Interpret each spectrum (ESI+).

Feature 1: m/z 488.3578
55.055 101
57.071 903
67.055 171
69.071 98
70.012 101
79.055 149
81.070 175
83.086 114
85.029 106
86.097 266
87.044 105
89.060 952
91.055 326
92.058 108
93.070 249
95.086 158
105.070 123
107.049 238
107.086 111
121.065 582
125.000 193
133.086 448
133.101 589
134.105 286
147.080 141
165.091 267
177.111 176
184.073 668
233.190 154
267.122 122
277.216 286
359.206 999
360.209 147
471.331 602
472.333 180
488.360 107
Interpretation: Small ions: 133.101 C10H13+, 107.086 C8H11+, 105.070 C8H9+, 95.086 C7H11+, 93.070 C7H9+, 91.055 C7H7+, 89.060 C4H9O2+, 87.044 C4H7O2+, 86.097 C5H12N+, 85.029 C4H5O2+, 83.086 C6H11+, 81.070 C6H9+, 79.055 C6H7+, 69.071 C5H9+, 67.055 C5H7+, 57.071 C4H9+, 55.055 C4H7+. RT = 3.2 min

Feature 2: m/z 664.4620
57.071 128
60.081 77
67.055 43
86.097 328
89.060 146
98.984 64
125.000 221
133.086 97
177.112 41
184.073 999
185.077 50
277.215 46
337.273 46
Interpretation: Small ions: 89.060 C4H9O2+, 86.097 C5H12N+, 60.081 C3H10N+, 57.071 C4H9+. RT = 3.3 min

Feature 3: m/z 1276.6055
91.055 149 C7H7+
93.045 56 C5H5N2+
96.045 241 C5H6NO+
98.061 118 C5H8NO+
101.071 91 C4H9N2O+
102.055 152 C4H8NO2+
103.054 97 C8H7+
110.072 650 C5H8N3+
112.087 52 C5H10N3+
120.081 830 C8H10N+
121.084 45
126.055 224 C6H8NO2+
127.087 52 C6H11N2O+
129.102 661 C6H13N2O+
130.066 56 C9H8N+
136.076 365 C8H10NO+
138.055 999 C7H8NO2+
139.058 130
141.103 49 C7H13N2O+
144.066 91 C6H10NO3+
159.092 95 C10H11N2+
167.082 62 C8H11N2O2+
168.066 185 C8H10NO3+
169.097 49 C8H13N2O2+
171.113 42 C8H15N2O2+
173.129 44 C8H17N2O2+
183.113 49 C9H15N2O2+
184.074 50
186.076 120 C8H12NO4+
204.088 207
366.138 111 C10H20N7O8+
1135.657 52
1135.920 56
1194.615 46
1239.410 47
1274.576 54
Interpretation: Best ion formula, uncertain: C56H86N13O21+. Confidence 0.55. RT = 5.9 min

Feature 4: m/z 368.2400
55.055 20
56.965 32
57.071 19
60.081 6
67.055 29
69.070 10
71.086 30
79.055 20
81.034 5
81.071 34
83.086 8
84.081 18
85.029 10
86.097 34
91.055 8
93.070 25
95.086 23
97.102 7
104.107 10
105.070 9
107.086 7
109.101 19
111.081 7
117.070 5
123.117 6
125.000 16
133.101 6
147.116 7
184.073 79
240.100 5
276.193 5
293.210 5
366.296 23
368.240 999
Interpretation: Small ions: 133.101 C10H13+, 123.117 C9H15+, 117.070 C9H9+, 111.081 C7H11O+, 109.101 C8H13+, 107.086 C8H11+, 105.070 C8H9+, 104.107 C5H14NO+, 97.102 C7H13+, 95.086 C7H11+, 93.070 C7H9+, 91.055 C7H7+, 86.097 C5H12N+, 85.029 C4H5O2+, 84.081 C5H10N+, 83.086 C6H11+, 81.071 C6H9+, 81.034 C5H5O+, 79.055 C6H7+, 71.086 C5H11+, 69.070 C5H9+, 67.055 C5H7+, 60.081 C3H10N+, 57.071 C4H9+, 55.055 C4H7+. RT = 2.8 min

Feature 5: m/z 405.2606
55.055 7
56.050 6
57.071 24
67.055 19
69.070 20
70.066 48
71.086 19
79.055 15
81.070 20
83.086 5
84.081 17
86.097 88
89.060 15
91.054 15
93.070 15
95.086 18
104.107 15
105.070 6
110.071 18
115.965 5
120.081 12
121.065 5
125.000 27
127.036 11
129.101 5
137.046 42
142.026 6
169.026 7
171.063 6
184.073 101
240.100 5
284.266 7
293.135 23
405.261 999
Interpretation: Small ions: 120.081 C8H10N+, 110.071 C5H8N3+, 105.070 C8H9+, 104.107 C5H14NO+, 95.086 C7H11+, 93.070 C7H9+, 91.054 C7H7+, 89.060 C4H9O2+, 86.097 C5H12N+, 84.081 C5H10N+, 83.086 C6H11+, 81.070 C6H9+, 79.055 C6H7+, 71.086 C5H11+, 70.066 C4H8N+, 69.070 C5H9+, 67.055 C5H7+, 57.071 C4H9+, 56.050 C3H6N+, 55.055 C4H7+. RT = 2.9 min

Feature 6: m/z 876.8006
67.055 790 C5H7+
69.070 564 C5H9+
71.086 344 C5H11+
79.055 237 C6H7+
81.070 819 C6H9+
83.086 351 C6H11+
85.102 170 C6H13+
86.097 117
91.055 134 C7H7+
93.070 271 C7H9+
95.086 738 C7H11+
97.102 196 C7H13+
105.070 140 C8H9+
107.086 170 C8H11+
109.101 283 C8H13+
111.117 40 C8H15+
119.085 78 C9H11+
121.101 186 C9H13+
123.117 79 C9H15+
133.101 82 C10H13+
135.117 139 C10H15+
149.133 44 C11H17+
184.074 170 C9H12O4+•
293.211 40 C18H29O3+
575.503 386 C37H67O4+
576.505 293
577.427 45
577.517 999
578.522 491
579.532 230
601.518 151
602.523 146
603.534 538 C39H71O4+
604.536 214
Interpretation: Ion formula C55H106NO6+; adduct and structure open. Likely class: Glycerolipids. Confidence 1.00. RT = 5.3 min

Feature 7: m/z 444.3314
57.071 643 C4H9+
85.029 145 C4H5O2+
86.097 41
89.060 576
91.055 57 C7H7+
93.070 126 C7H9+
121.065 562 C8H9O+
122.068 41
133.086 332
147.080 85 C10H11O+
165.091 235 C10H13O2+
177.113 67
184.073 118 C9H12O4+•
209.117 77 C12H17O3+
233.190 104 C16H25O+
277.215 100
315.180 999 C16H27O6+ (C8H19N lost)
316.183 157
427.305 409 C24H43O6+ (NH3 lost)
428.307 124
Interpretation: [M+NH4]+ of C24H42O6, probably CC(C)(C)CC(C)(C)c1ccc(OCCOCCOCCOCCOCCO)cc1. Likely class: Benzene and substituted derivatives. Confidence 0.76. RT = 2.9 min.
Possible structures for C24H42O6 [M+NH4]+ (probability): CC(C)(C)CC(C)(C)c1ccc(OCCOCCOCCOCCOCCO)cc1: 0.76; something else: 0.24

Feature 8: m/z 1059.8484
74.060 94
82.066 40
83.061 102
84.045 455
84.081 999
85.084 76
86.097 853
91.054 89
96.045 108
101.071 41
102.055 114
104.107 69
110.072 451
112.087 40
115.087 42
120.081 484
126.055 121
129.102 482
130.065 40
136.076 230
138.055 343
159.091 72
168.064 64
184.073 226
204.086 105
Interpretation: Small ions: 126.055 C6H8NO2+, 120.081 C8H10N+, 110.072 C5H8N3+, 104.107 C5H14NO+, 102.055 C4H8NO2+, 96.045 C5H6NO+, 91.054 C7H7+, 86.097 C5H12N+, 84.081 C5H10N+, 84.045 C4H6NO+, 83.061 C4H7N2+, 74.060 C3H8NO+. RT = 5.8 min

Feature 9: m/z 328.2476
55.055 107 C4H7+
57.034 48 C3H5O+
57.071 235 C4H9+
67.055 156 C5H7+
69.071 66 C5H9+
70.066 30
71.086 117 C5H11+
79.055 76 C6H7+
81.070 171 C6H9+
83.086 75 C6H11+
85.101 54 C6H13+
86.097 47
90.055 122
91.055 83 C7H7+
93.070 87 C7H9+
95.086 168 C7H11+
97.102 50 C7H13+
98.985 147
103.039 60 C4H7O3+
105.070 64 C8H9+
107.086 51 C8H11+
109.101 86 C8H13+
116.071 42
117.070 46 C9H9+
119.086 49 C9H11+
121.101 41 C9H13+
123.117 39 C9H15+
129.070 64 C10H9+ (C8H25NO4 lost)
131.086 41 C10H11+ (C8H23NO4 lost)
133.101 48 C10H13+ (C8H21NO4 lost)
143.086 42 C11H11+ (C7H23NO4 lost)
146.081 297
157.101 34 C12H13+ (C6H21NO4 lost)
184.073 83 C9H12O4+•
282.279 76
328.248 999 precursor
Interpretation: Best ion formula, uncertain: C18H34NO4+. This ion alone may not settle the call. Confidence 0.56. RT = 2.8 min

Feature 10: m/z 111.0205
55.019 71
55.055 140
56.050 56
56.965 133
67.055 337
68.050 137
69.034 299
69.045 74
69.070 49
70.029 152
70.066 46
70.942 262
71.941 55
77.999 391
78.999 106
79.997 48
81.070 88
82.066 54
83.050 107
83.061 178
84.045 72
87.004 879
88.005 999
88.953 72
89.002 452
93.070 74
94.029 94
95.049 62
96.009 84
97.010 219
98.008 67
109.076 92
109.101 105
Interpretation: Small ions: 96.009 C4H2NO2+, 55.019 C3H3O+. RT = 1.3 min

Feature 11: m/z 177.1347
55.935 63
58.066 52 C3H8N+ (C3H9N3O2 lost)
70.066 57 C4H8N+ (C2H9N3O2 lost)
91.055 84
106.992 44
118.086 999 C5H12NO2+ (CH5N3 lost)
119.049 103
119.090 48
128.951 114
135.945 46
136.931 93
154.942 125
172.953 93
Interpretation: Best ion formula, uncertain: C6H17N4O2+. The call may need more than this one scan. Confidence 0.82. RT = 0.5 min.
Possible structures for C6H16N4O2 [M+H]+ (probability): NC(N)=NCCNCC(O)CO (in silico): 0.11; 2-[(4S)-4-amino-5,5-dihydroxypentyl]guanidine, NC(N)=NCCCC(N)C(O)O: 0.04; something else: 0.85

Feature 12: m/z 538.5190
56.050 50 C3H6N+
57.071 78 C4H9+
67.055 78 C5H7+
69.071 46 C5H9+
71.086 52 C5H11+
81.070 52 C6H9+
82.066 191 C5H8N+
83.086 43 C6H11+
93.070 58 C7H9+
95.086 57 C7H11+
96.081 52 C6H10N+
252.267 80
264.268 999 C18H34N+
265.271 195
281.296 62
282.278 320
283.284 59
299.304 53
520.509 100 C34H66NO2+ (H2O lost)
522.522 74
Interpretation: Likely the lipid Cer 34:1;O2 (C34H67NO3, [M+H]+). Confidence 0.73. RT = 4.1 min

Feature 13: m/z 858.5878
60.081 55 C3H10N+
86.097 359 C5H12N+
125.000 203 C2H6O4P+
184.073 999 C5H15NO4P+
185.077 52
Interpretation: Best ion formula, uncertain: C46H85NO11P+. Confidence 0.80. RT = 3.8 min

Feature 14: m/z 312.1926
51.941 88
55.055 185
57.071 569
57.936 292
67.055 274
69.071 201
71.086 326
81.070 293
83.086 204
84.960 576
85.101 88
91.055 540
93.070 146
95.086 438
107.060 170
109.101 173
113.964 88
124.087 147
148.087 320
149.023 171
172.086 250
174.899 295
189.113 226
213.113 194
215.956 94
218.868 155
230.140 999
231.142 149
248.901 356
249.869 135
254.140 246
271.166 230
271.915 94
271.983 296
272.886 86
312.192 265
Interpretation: Small ions: 148.087 C8H10N3+, 124.087 C6H10N3+, 109.101 C8H13+, 107.060 C6H7N2+, 95.086 C7H11+, 93.070 C7H9+, 91.055 C7H7+, 85.101 C6H13+, 83.086 C6H11+, 81.070 C6H9+, 71.086 C5H11+, 69.071 C5H9+, 67.055 C5H7+, 57.071 C4H9+, 55.055 C4H7+. RT = 5.8 min

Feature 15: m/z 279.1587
55.055 52 C4H7+
57.071 225 C4H9+
67.055 223 C5H7+
69.070 90 C5H9+
71.086 44 C5H11+
79.055 109 C6H7+
81.070 267 C6H9+ (C10H14O4 lost)
91.055 64 C7H7+ (C9H16O4 lost)
93.070 144 C7H9+ (C9H14O4 lost)
95.086 187 C7H11+ (C9H12O4 lost)
105.070 46 C8H9+ (C8H14O4 lost)
107.086 74 C8H11+ (C8H12O4 lost)
109.101 89 C8H13+ (C8H10O4 lost)
119.086 43 C9H11+ (C7H12O4 lost)
121.101 64 C9H13+ (C7H10O4 lost)
133.101 41 C10H13+ (C6H10O4 lost)
135.117 55 C10H15+ (C6H8O4 lost)
149.023 999 C8H5O3+ (C8H18O lost)
150.027 79
234.999 55
235.169 48 C15H23O2+ (CO2 lost)
277.180 46
277.216 107
Interpretation: Ion C16H23O4+, likely [M+H]+ of C16H22O4; structure open. Confidence 0.97. RT = 3.0 min.
Possible structures for C16H22O4 [M+H]+ (probability): Dibutyl phthalate, CCCCOC(=O)c1ccccc1C(=O)OCCCC: 0.30; Diisobutyl phthalate, CC(C)COC(=O)c1ccccc1C(=O)OCC(C)C: 0.06; something else: 0.64

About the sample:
Species: Mus musculus
Mass spectrometer: Q Exactive
Extract: methanol-water (1:1)
Method: C8 column, positive mode, Q Exactive
Material: heart slices
Latitude and longitude as deposited: 35.19 N, 97.44 W
Project: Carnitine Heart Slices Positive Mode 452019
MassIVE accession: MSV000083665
